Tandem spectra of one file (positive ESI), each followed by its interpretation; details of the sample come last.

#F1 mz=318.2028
{"msms": {"173.129": [100.0, "C8H17N2O2+"], "128.107": [29.1, "C7H14NO+"], "101.070": 16.1, "155.120": 9.6, "86.098": [9.0, "C5H12N+"], "174.132": 8.6, "161.094": 8.6, "129.103": [8.4, "C6H13N2O+"], "141.069": 7.9, "201.125": [6.8, "C9H17N2O3+"], "217.153": 6.8, "193.005": 6.7, "110.099": 6.5, "143.116": 6.1}}
Result: Ion formula probably C14H28N3O5+. The call may need more than this one scan. It comes off at 0.7 min.

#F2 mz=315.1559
{"msms": {"158.082": [100.0, "C7H12NO3+"], "216.123": [34.0, "C10H18NO4+"], "84.045": [25.3, "C4H6NO+"], "159.066": [12.9, "C7H11O4+"], "144.083": 10.0, "176.092": [7.5, "C7H14NO4+"], "115.037": 6.0, "149.062": 4.4, "102.093": 4.3, "70.067": 3.9, "130.084": 3.5, "215.137": 3.5, "144.060": 3.4}}
Result: Ion formula probably C14H23N2O6+. It comes off at 1.0 min.

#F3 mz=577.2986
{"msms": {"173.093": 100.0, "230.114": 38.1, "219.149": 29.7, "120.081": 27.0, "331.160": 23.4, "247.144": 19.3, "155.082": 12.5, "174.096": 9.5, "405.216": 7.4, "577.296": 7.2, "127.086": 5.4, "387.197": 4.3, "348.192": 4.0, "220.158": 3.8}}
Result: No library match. No formula scored well. Fragments with one fitting formula: 173.093 C7H13N2O3+, 155.082 C7H11N2O2+, 120.081 C8H10N+. Possible markers: 120.081 (phenylalanine immonium). It comes off at 3.1 min.

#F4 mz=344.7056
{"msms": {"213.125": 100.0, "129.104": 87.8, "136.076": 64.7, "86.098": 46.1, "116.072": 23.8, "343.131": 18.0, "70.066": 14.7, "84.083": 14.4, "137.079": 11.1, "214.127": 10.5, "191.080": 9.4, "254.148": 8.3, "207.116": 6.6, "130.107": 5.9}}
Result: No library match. No formula scored well. Fragments with one fitting formula: 136.076 C8H10NO+, 70.066 C4H8N+. Possible markers: 136.076 (tyrosine immonium). It comes off at 3.2 min.

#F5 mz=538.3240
{"msms": {"229.118": [100.0, "C10H17N2O4+"], "211.145": [26.8, "C11H19N2O2+"], "183.149": [16.0, "C10H19N2O+"], "230.121": 14.1, "132.066": [9.1, "C5H10NO3+"], "538.322": [8.9, "C26H44N5O7+ precursor"], "310.214": [4.7, "C16H28N3O3+"], "70.066": [4.4, "C4H8N+"], "197.129": [4.3, "C10H17N2O2+"], "292.202": 4.0, "407.267": 3.9, "169.136": 3.8, "212.148": 3.3, "86.098": 1.9}}
Result: Ion C26H44N5O7+, likely [M+H]+ of C26H43N5O7; structure open. It comes off at 3.4 min.
Candidates for C26H43N5O7 [M+H]+, with the chance of each: CC(C)CC(N)C(=O)N1CCCC1C(=O)NC(C(=O)N1CCCC1C(=O)N1CC(O)CC1C(=O)O)C(C)C (in silico): 0.11; other: 0.89

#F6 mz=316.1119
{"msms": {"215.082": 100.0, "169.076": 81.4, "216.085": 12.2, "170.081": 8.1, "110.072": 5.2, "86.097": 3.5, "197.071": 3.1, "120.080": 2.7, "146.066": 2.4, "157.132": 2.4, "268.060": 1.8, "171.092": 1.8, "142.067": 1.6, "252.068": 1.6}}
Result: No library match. Ranked ion formulas (unconfirmed): C16H18N3O2S+ (62% of fragment height). If right, neutral C16H17N3O2S, [M+H]+. Assuming C16H18N3O2S+: assigned ions: 215.082 C12H11N2O2+, 169.076 C11H9N2+, 110.072 C5H8N3+. It comes off at 3.4 min.

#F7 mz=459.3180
{"msms": {"199.181": [100.0, "C11H23N2O+"], "86.097": [84.4, "C5H12N+"], "240.049": 59.9, "227.176": [40.3, "C12H23N2O2+"], "216.122": 29.4, "233.152": 21.9, "200.185": 13.7, "228.179": 8.5, "215.143": 7.6, "242.142": 6.7, "129.103": [6.5, "C6H13N2O+"], "166.087": [5.9, "C9H12NO2+"]}}
Result: Ion formula probably C22H43N4O6+. It comes off at 3.5 min.

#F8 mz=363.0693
{"msms": {"175.039": [100.0, "C10H7O3+"], "207.066": [88.8, "C11H11O4+ (piece *C(=O)C=Cc1cc(OC)c(O)c(OC)c1)"], "147.045": [59.1, "C9H7O2+ coumaroyl acylium"], "119.049": [26.2, "C8H7O+"], "229.048": [20.4, "C11H10NaO4+"], "176.041": 13.9, "157.009": 12.2, "179.076": 9.5, "110.073": 9.3, "86.097": 8.2, "208.071": 7.2, "148.050": 5.7, "156.081": 5.0, "91.054": [4.6, "C7H7+ benzyl/tropylium"]}}
Result: Likely Sinapoyl malate, COc1cc(C=CC(=O)OC(CC(=O)O)C(=O)O)cc(OC)c1O (C15H16O9, [M+Na]+). Class: Cinnamic acids and derivatives. It comes off at 3.8 min.
Candidates for C15H16O9 [M+Na]+, with the chance of each: Sinapoyl malate, COc1cc(C=CC(=O)OC(CC(=O)O)C(=O)O)cc(OC)c1O: 0.73; COc1cc(C=CC(=O)OC(=O)C(O)CC(=O)O)cc(OC)c1O: 0.06; other: 0.21

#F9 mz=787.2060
{"msms": {"177.055": [100.0, "C10H9O3+"], "339.110": [36.9, "C16H19O8+"], "287.056": [27.5, "C15H11O6+"], "321.097": 14.3, "288.059": 8.2, "178.058": 5.8, "127.041": 5.8, "340.109": 5.6, "261.078": [5.1, "C14H13O5+"], "425.228": 4.3, "195.061": 3.2}}
Result: Tentatively COc1cc(C=CC(=O)OCC2OC(Oc3c(-c4ccc(O)cc4)oc4cc(OC5OC(CO)C(O)C(O)C5O)cc(O)c4c3=O)C(O)C(O)C2O)ccc1O or a related isomer (C37H38O19, [M+H]+). It comes off at 4.0 min.
Candidates for C37H38O19 [M+H]+, with the chance of each: COc1cc(C=CC(=O)OCC2OC(OC3C(Oc4c(-c5ccc(O)cc5)oc5cc(O)cc(O)c5c4=O)OC(CO)C(O)C3O)C(O)C(O)C2O)ccc1O: 0.09; COc1cc(C=CC(=O)OCC2OC(Oc3c(-c4ccc(O)cc4)oc4cc(OC5OC(CO)C(O)C(O)C5O)cc(O)c4c3=O)C(O)C(O)C2O)ccc1O: 0.05; COc1cc(C=CC(=O)OC2C(Oc3cc(O)c4c(=O)c(OC5OC(CO)C(O)C(O)C5O)c(-c5ccc(O)cc5)oc4c3)OC(CO)C(O)C2O)ccc1O: 0.05; Allivictoside F, COc1cc(C=CC(=O)OC2C(Oc3c(-c4ccc(O)cc4)oc4cc(OC5OC(CO)C(O)C(O)C5O)cc(O)c4c3=O)OC(CO)C(O)C2O)ccc1O: 0.04; other: 0.77

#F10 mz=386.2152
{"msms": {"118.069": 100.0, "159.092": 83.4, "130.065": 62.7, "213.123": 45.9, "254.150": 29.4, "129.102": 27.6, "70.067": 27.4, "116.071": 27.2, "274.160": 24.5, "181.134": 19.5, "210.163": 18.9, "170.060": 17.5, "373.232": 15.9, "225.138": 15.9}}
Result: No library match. No formula scored well. Fragments with one fitting formula: 159.092 C10H11N2+, 130.065 C9H8N+, 116.071 C5H10NO2+. Possible markers: 159.092 (tryptophan immonium), 130.065 (indole methylene). It comes off at 4.0 min.

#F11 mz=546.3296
{"msms": {"173.093": [100.0, "C7H13N2O3+"], "199.182": [44.4, "C11H23N2O+"], "227.175": 27.1, "163.041": [26.5, "C9H7O3+"], "320.160": 25.5, "120.081": [22.7, "C8H10N+"], "169.014": [20.2, "C7H5O5+"], "174.096": 13.2, "86.099": 8.2, "200.183": 7.2, "228.175": [5.9, "C16H22N+"], "321.168": 5.1, "245.129": [4.9, "C14H17N2O2+"]}}
Result: Ion formula probably C28H44N5O6+. It comes off at 4.1 min.
Candidates for C28H43N5O6 [M+H]+, with the chance of each: CCC(C)C(N)C(=O)NC(CC(C)C)C(=O)NC(Cc1ccccc1)C(=O)N1CCCC1C(=O)NCC(=O)O (in silico): 0.11; CC(C)CC(N)C(=O)NC(CC(C)C)C(=O)NC(Cc1ccccc1)C(=O)NCC(=O)N1CCCC1C(=O)O (in silico): 0.04; other: 0.85

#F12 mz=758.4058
{"msms": {"344.183": 100.0, "588.306": [32.2, "C29H42N5O8+"], "227.102": 20.8, "345.180": 17.0, "217.135": [11.9, "C13H17N2O+"], "491.249": 11.9, "758.410": [11.9, "C37H56N7O10+ precursor"], "245.131": 10.9, "589.307": 8.2, "271.062": 7.7, "268.166": [7.4, "C13H22N3O3+"], "415.231": 6.4, "326.172": [4.3, "C15H24N3O5+"], "171.115": 4.1}}
Result: Ion C37H56N7O10+, likely [M+H]+ of C37H55N7O10; structure open. It comes off at 4.2 min.
Candidates for C37H55N7O10 [M+H]+, with the chance of each: CC(NC(=O)C(N)C(C)C)C(=O)N1CCCC1C(=O)NC(Cc1ccccc1)C(=O)N1CCCC1C(=O)NC(CCC(=O)O)C(=O)NC(C(=O)O)C(C)C (in silico): 0.22; other: 0.78

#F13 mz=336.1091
{"msms": {"160.076": [100.0, "C10H10NO+"], "145.053": [42.6, "C9H7NO+•"], "130.066": [20.3, "C9H8N+"], "161.076": 12.1, "117.058": [11.3, "C8H7N+•"], "128.052": 9.2, "129.058": 7.4, "144.080": 6.9, "146.056": 5.8, "144.046": 2.9, "132.083": 2.8}}
Result: Tentatively COn1cc(CC2(O)C(=O)OC3C(O)COC32O)c2ccccc21 or a related isomer (C16H17NO7, [M+H]+). It comes off at 4.3 min.
Candidates for C16H17NO7 [M+H]+, with the chance of each: COn1cc(CC2(O)C(=O)OC3C(O)COC32O)c2ccccc21: 0.53; other: 0.47

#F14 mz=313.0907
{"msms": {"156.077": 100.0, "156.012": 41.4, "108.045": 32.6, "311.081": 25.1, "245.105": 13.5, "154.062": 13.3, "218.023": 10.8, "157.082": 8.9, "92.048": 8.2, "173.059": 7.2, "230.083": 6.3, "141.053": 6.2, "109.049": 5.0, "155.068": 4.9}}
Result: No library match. No formula scored well. Fragments with one fitting formula: 156.077 C6H10N3O2+, 154.062 C6H8N3O2+, 108.045 C6H6NO+. It comes off at 4.3 min.

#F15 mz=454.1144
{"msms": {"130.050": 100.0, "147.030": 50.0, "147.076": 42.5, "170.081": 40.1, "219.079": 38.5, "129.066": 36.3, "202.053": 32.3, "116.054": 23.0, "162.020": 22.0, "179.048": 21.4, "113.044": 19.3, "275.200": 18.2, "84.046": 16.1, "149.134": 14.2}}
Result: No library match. No formula scored well. Fragments with one fitting formula: 147.076 C5H11N2O3+, 147.030 C5H7O5+, 130.050 C5H8NO3+, 129.066 C5H9N2O2+. It comes off at 4.4 min.

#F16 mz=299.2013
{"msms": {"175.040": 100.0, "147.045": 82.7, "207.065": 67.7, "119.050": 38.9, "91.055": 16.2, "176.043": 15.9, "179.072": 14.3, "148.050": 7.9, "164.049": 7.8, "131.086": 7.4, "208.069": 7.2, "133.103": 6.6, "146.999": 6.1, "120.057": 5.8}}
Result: Ion formula probably C20H27O2+. Much of the strong signal is not assigned to this ion. It comes off at 4.5 min.

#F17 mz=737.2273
{"msms": {"207.066": [100.0, "C11H11O4+"], "208.071": 20.3, "351.109": [11.5, "C17H19O8+"], "369.121": 8.3, "485.173": 6.9, "175.038": 6.3, "370.119": 5.2, "425.219": [4.9, "C22H33O8+"], "486.189": 4.6, "127.042": 4.3, "369.053": 3.8}}
Result: Ion C34H41O18+, likely [M+H-H2O]+ of C34H42O19; structure open. Class: Cinnamic acids and derivatives. It comes off at 4.5 min.
Candidates for C34H42O19 [M+H-H2O]+, with the chance of each: 1,2-Disinapoylgentiobiose, COc1cc(C=CC(=O)OC2OC(COC3OC(CO)C(O)C(O)C3O)C(O)C(O)C2OC(=O)C=Cc2cc(OC)c(O)c(OC)c2)cc(OC)c1O: 0.06; 3',6-Disinapoylsucrose, COc1cc(C=CC(=O)OCC2OC(OC3(CO)OC(CO)C(O)C3OC(=O)C=Cc3cc(OC)c(O)c(OC)c3)C(O)C(O)C2O)cc(OC)c1O: 0.06; COc1cc(C=CC(=O)OCC2OC(CO)(OC3OC(CO)C(O)C(OC(=O)C=Cc4cc(OC)c(O)c(OC)c4)C3O)C(O)C2O)cc(OC)c1O: 0.03; other: 0.85

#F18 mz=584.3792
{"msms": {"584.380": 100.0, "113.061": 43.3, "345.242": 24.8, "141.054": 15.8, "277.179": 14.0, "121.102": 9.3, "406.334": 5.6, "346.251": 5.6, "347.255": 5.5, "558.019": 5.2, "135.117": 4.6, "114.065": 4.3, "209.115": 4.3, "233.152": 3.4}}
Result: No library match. No formula scored well. Fragments with one fitting formula: 135.117 C10H15+, 121.102 C9H13+, 113.061 C6H9O2+. It comes off at 4.7 min.

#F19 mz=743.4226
{"msms": {"271.242": 100.0, "129.055": [89.6, "C6H9O3+"], "417.301": [52.5, "C26H41O4+"], "147.066": [43.5, "C6H11O4+"], "85.029": [37.4, "C4H5O2+"], "269.226": 35.9, "161.132": 35.7, "149.132": 32.8, "399.290": [31.4, "C26H39O3+"], "272.246": 27.2, "135.117": [26.4, "C10H15+"], "215.179": [25.0, "C16H23+"], "121.102": [24.9, "C9H13+"], "381.279": [24.9, "C26H37O2+"]}}
Result: Ion C38H63O14+, likely [M+H]+ of C38H62O14; structure open. Class: Prenol lipids. It comes off at 5.2 min.

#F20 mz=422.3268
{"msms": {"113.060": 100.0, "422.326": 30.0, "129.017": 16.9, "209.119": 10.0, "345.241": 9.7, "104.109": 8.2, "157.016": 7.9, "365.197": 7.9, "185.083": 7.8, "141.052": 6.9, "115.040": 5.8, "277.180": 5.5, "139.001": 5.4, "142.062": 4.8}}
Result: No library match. Ranked ion formulas (unconfirmed): C25H44NO4+ (35% of fragment height). Fragments with one fitting formula: 115.040 C5H7O3+, 113.060 C6H9O2+. It comes off at 5.3 min.

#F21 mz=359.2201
{"msms": {"359.220": [100.0, "C20H32NaO4+ precursor"], "137.060": [65.9, "C8H9O2+"], "187.053": 17.9, "255.053": 14.5, "237.050": 12.9, "129.019": [10.4, "C5H5O4+"], "131.049": 9.6, "217.046": 8.2, "174.046": 7.8, "177.092": [6.8, "C11H13O2+"], "163.077": [6.2, "C10H11O2+"], "353.164": 5.8, "258.114": 5.6, "203.032": [5.5, "C9H8NaO4+"]}}
Result: Ion formula probably C20H32NaO4+. It comes off at 5.5 min.

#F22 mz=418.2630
{"msms": {"279.233": [100.0, "C18H31O2+"], "139.112": [74.2, "C9H15O+"], "129.075": 48.8, "251.237": [35.6, "C17H31O+"], "121.100": 34.6, "122.028": [29.3, "C3H8NO2S+"], "280.232": 21.5, "135.117": [18.4, "C10H15+"], "129.020": [18.2, "C5H5O4+"], "261.223": [17.5, "C18H29O+"], "95.087": 15.8, "167.143": [11.2, "C11H19O+"], "107.086": [11.0, "C8H11+"], "97.066": 10.7}}
Result: Ion C21H40NO5S+, likely [M+H]+ of C21H39NO5S; structure open. It comes off at 5.6 min.
Candidates for C21H39NO5S [M+H]+, with the chance of each: CCCCCCCCCCCCC=CC(SCC(N)C(=O)O)C(O)CC(=O)O: 0.14; O=C(O)CCCCCCCCCCCCCCCCC(=O)NC(CS)C(=O)O (in silico): 0.08; other: 0.78

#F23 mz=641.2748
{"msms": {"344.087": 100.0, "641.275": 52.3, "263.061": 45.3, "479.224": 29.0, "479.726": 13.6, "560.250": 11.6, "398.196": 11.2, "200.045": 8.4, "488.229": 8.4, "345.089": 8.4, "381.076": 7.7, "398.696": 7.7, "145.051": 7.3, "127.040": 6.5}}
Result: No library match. No formula scored well. Neutral losses: C6H10O5 to 479.224. Fragments with one fitting formula: 127.040 C6H7O3+. It comes off at 6.0 min.

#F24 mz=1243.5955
{"msms": {"325.114": [100.0, "C12H21O10+"], "163.061": [94.7, "C6H11O5+"], "433.332": [78.9, "C27H45O4+"], "595.385": 62.3, "145.050": [55.7, "C6H9O4+"], "415.322": [42.8, "C27H43O3+"], "434.336": 21.0, "596.388": 21.0, "289.217": [15.2, "C19H29O2+"], "326.117": 13.4, "416.324": 12.8, "451.269": [10.6, "C25H39O7+"], "127.040": [9.3, "C6H7O3+"], "289.092": [7.7, "C12H17O8+"]}}
Result: Tentatively CC1CCC2(OC1)OC1CC3C4CCC5CC(OC6OC(CO)C(O)C(OC7OC(CO)C(OC8OC(CO)C(O)C(OC9OC(CO)C(O)C(O)C9O)C8OC8OC(CO)C(O)C(O)C8O)C(O)C7O)C6O)C(O)CC5(C)C4CCC3(C)C1C2C or a related isomer (C57H94O29, [M+H]+). It comes off at 6.0 min.
Candidates for C57H94O29 [M+H]+, with the chance of each: CC1=C(CCC(C)COC2OC(CO)C(O)C(O)C2O)OC2CC3C4CCC5CC(OC6OC(CO)C(OC7OC(CO)C(O)C(OC8OC(CO)C(O)C(O)C8O)C7OC7OC(CO)C(O)C(O)C7O)C(O)C6O)C(O)CC5(C)C4CCC3(C)C12: 0.07; CC1CCC2(OC1)OC1CC3C4CCC5CC(OC6OC(CO)C(O)C(OC7OC(CO)C(OC8OC(CO)C(O)C(OC9OC(CO)C(O)C(O)C9O)C8OC8OC(CO)C(O)C(O)C8O)C(O)C7O)C6O)C(O)CC5(C)C4CCC3(C)C1C2C: 0.06; CC1CCC2(OC1)OC1CC3C4CCC5CC(OC6OC(CO)C(OC7OC(CO)C(O)C(OC8OC(CO)C(O)C(OC9OC(CO)C(O)C(O)C9O)C8O)C7OC7OC(CO)C(O)C(O)C7O)C(O)C6O)C(O)CC5(C)C4CCC3(C)C1C2C: 0.03; other: 0.84

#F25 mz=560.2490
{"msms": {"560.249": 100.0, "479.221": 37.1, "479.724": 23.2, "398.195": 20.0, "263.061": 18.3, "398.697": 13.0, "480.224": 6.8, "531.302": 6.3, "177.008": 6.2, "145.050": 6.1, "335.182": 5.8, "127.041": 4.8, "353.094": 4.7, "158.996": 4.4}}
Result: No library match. No formula scored well. Neutral losses: C6H10O5 to 398.195. Fragments with one fitting formula: 145.050 C6H9O4+. It comes off at 6.0 min.

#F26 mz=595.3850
{"msms": {"451.271": [100.0, "C25H39O7+"], "271.206": [98.3, "C19H27O+"], "253.194": 89.2, "289.217": [45.3, "C19H29O2+"], "595.385": [39.2, "C33H55O9+ precursor"], "161.134": [38.7, "C12H17+"], "452.274": 33.2, "145.049": [22.1, "C6H9O4+"], "149.135": 19.6, "272.209": 19.5, "254.201": 13.5, "283.243": [12.3, "C21H31+"], "91.040": [10.9, "C3H7O3+"], "147.117": [10.8, "C11H15+"]}}
Result: Ion formula probably C33H55O9+. The call may need more than this one scan. It comes off at 6.0 min.

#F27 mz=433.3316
{"msms": {"289.216": [100.0, "C19H29O2+"], "161.133": [71.6, "C12H17+"], "290.219": 23.4, "271.207": [23.2, "C19H27O+"], "253.196": 15.3, "162.138": 9.4, "147.117": [8.0, "C11H15+"], "145.103": 6.6, "272.209": 6.3, "291.226": 4.9, "133.103": 4.6, "159.116": 4.4, "173.131": 4.3, "157.101": 4.0}}
Result: Likely Chlorogenin, CC1CCC2(OC1)OC1CC3C4CC(O)C5CC(O)CCC5(C)C4CCC3(C)C1C2C or a close isomer (C27H44O4, [M+H]+). Class: Prenol lipids. It comes off at 6.1 min.
Candidates for C27H44O4 [M+H]+, with the chance of each: Gitogenin, CC1CCC2(OC1)OC1CC3C4CCC5CC(O)C(O)CC5(C)C4CCC3(C)C1C2C: 0.30; 5beta-spirostan-1beta,3alpha-diol, CC1CCC2(OC1)OC1CC3C4CCC5CC(O)CC(O)C5(C)C4CCC3(C)C1C2C: 0.09; Digalogenin, CC1CCC2(OC1)OC1C(O)C3C4CCC5CC(O)CCC5(C)C4CCC3(C)C1C2C: 0.08; CC1CCC2(OC1)OC1CC3C4CCC5C(O)C(O)CCC5(C)C4CCC3(C)C1C2C: 0.07; Chlorogenin, CC1CCC2(OC1)OC1CC3C4CC(O)C5CC(O)CCC5(C)C4CCC3(C)C1C2C: 0.06; other: 0.40

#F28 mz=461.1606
{"msms": {"137.060": [100.0, "C8H9O2+"], "291.102": [99.2, "C19H15O3+"], "292.106": 45.5, "263.108": [42.8, "C18H15O2+"], "161.059": 30.5, "276.079": [27.9, "C18H12O3+•"], "260.081": 27.4, "231.081": [26.8, "C17H11O+"], "199.073": 26.6, "323.129": [21.1, "C20H19O4+"], "259.074": 20.1, "121.029": [15.7, "C7H5O2+"], "232.086": 13.5, "248.085": [12.1, "C17H12O2+•"]}}
Result: Ion C27H25O7+, likely [M+H]+ of C27H24O7; structure open. It comes off at 6.4 min.

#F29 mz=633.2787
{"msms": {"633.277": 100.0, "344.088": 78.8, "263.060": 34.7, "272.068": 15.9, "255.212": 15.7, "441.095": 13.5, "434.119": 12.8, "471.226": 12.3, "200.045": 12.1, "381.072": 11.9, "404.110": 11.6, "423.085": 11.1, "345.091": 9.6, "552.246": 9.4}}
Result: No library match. No formula scored well. Neutral losses: C6H10O5 to 471.226. It comes off at 6.4 min.

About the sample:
Source given for the study: food metagenome
Mass spectrometer: maXis
Preparation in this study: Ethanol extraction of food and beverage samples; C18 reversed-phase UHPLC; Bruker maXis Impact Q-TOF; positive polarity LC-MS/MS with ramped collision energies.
Extract: ethanol
Method: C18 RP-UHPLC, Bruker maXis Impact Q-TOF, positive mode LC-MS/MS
Material: food and beverage
Study: Global Foodomics dataset 3500
